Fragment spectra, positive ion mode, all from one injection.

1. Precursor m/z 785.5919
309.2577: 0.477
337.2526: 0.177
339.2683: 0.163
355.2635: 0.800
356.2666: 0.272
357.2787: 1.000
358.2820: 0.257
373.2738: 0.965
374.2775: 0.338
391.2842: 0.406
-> Best ion formula, uncertain: C48H81O8+. Confidence 0.58. Eluted at 6.0 min.
Peak formulas, by exact mass: 391.2842 C24H39O4+; 373.2738 C24H37O3+; 357.2787 C24H37O2+; 355.2635 C24H35O2+; 339.2683 C24H35O+; 337.2526 C24H33O+; 309.2577 C23H33+

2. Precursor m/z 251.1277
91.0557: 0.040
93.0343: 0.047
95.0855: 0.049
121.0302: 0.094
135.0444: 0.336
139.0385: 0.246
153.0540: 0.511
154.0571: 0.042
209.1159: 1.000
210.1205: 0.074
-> Best ion formula, uncertain: C14H19O4+. The call may need more than this one scan. Confidence 0.84. Eluted at 5.9 min.
Peak formulas, by exact mass: 153.0540 C8H9O3+ loss of C6H10O; 139.0385 C7H7O3+; 135.0444 C8H7O2+; 95.0855 C7H11+; 93.0343 C6H5O+

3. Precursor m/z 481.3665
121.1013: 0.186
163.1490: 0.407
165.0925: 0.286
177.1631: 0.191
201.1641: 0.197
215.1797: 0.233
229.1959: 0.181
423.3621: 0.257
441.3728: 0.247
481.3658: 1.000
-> Likely formula C30H50O3 ([M+Na]+, ion C30H50NaO3+). This scan alone may not settle the call. Confidence 0.80. Eluted at 7.6 min.
Peak formulas, by exact mass: 481.3658 C30H50NaO3+ precursor; 229.1959 C17H25+; 215.1797 C16H23+; 201.1641 C15H21+; 177.1631 C13H21+; 163.1490 C12H19+; 121.1013 C9H13+

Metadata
Organism or sample type: Acinonyx jubatus
MS platform: maXis
Health: healthy
Method: C18 positive ESI maXis
Material: feces
Title: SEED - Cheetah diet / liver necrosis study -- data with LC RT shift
